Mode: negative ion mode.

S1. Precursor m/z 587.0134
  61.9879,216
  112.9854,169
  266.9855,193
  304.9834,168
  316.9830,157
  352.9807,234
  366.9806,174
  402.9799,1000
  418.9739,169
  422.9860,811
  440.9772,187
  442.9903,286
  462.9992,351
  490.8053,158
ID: Reads as inorganic or metal-containing ion. tR 9.9 min. Collision energy 35.

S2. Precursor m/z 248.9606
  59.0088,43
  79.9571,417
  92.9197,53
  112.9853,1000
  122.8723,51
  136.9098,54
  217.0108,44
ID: Reads as inorganic or metal-containing ion. This scan alone may not settle the call. tR 9.9 min. Collision energy 35.

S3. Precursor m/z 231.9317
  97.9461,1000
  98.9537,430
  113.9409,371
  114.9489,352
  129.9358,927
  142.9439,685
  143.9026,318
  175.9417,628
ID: Reads as inorganic or metal-containing ion. tR 9.9 min. Collision energy 35.

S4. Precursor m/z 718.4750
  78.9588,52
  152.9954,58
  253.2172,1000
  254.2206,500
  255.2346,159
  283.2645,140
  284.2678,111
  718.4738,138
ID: Ion formula probably C38H70O10P-. tR 9.9 min. Collision energy 35.

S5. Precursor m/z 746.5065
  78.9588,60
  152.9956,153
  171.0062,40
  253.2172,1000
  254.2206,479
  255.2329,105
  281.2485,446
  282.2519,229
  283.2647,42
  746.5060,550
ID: Ion formula probably C40H74O10P-. tR 9.9 min. Collision energy 35.

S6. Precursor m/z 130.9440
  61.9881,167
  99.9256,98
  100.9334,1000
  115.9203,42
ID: Reads as inorganic or metal-containing ion. tR 9.9 min. Collision energy 35.

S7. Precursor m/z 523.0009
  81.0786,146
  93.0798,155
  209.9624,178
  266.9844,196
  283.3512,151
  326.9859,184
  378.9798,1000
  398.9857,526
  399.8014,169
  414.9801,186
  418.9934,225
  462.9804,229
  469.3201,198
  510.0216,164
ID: Reads as inorganic or metal-containing ion. tR 10.0 min. Collision energy 35.

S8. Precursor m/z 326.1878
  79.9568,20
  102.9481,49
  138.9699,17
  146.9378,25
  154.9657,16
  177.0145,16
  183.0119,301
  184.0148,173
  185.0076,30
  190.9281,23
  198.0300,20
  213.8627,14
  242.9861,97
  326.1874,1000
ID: Composition C18H29O3S-; not identified further. The selected precursor is its M+1 isotope peak. tR 9.9 min. Collision energy 35.

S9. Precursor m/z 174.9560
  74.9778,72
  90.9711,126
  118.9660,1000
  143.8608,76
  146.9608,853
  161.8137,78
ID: Probably not a sample metabolite as such: calcium adduct ion, CaC3H3O6-. tR 10.0 min. Collision energy 35.

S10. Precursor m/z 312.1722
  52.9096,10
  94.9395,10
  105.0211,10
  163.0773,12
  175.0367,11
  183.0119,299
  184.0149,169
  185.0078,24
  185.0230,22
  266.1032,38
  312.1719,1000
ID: C17H27O3S-; most likely C17H28O3S as [M-H]-. No structure assigned. The selected precursor is its M+1 isotope peak. tR 10.0 min. Collision energy 35.

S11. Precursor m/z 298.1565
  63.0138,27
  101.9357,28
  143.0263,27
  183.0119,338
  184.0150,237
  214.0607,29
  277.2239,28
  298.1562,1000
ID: C16H25O3S-; most likely C16H26O3S as [M-H]-. No structure assigned. The selected precursor is its M+1 isotope peak. tR 9.9 min. Collision energy 35.

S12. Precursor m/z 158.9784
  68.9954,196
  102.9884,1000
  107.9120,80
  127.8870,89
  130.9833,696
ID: Probably not a sample metabolite as such: magnesium adduct ion, MgC3H3O6-. This scan alone may not settle the call. tR 10.0 min. Collision energy 35.

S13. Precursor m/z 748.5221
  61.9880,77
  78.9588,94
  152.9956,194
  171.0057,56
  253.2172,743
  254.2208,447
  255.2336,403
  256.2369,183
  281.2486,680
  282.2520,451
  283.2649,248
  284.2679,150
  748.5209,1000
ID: Composition C40H76O10P-; not identified further. The selected precursor is its M+1 isotope peak. tR 10.0 min. Collision energy 35.

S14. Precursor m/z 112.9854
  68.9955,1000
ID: [M-H]- of C2HF3O2, probably Trifluoroacetic acid, O=C(O)C(F)(F)F. tR 10.0 min. Collision energy 35.
Fragment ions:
- 68.9955 = CF3- (CO2 lost)
Structure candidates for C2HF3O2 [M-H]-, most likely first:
- Trifluoroacetic acid, O=C(O)C(F)(F)F 81%
- none of these 19%

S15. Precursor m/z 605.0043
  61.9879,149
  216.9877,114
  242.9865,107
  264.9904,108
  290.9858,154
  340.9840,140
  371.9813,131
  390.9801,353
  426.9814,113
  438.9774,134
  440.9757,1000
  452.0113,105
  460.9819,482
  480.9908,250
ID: Reads as inorganic or metal-containing ion. tR 9.9 min. Collision energy 35.

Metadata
Organism: Vibrio cholerae
Instrument: Thermo Fusion Orbitrap
Sample: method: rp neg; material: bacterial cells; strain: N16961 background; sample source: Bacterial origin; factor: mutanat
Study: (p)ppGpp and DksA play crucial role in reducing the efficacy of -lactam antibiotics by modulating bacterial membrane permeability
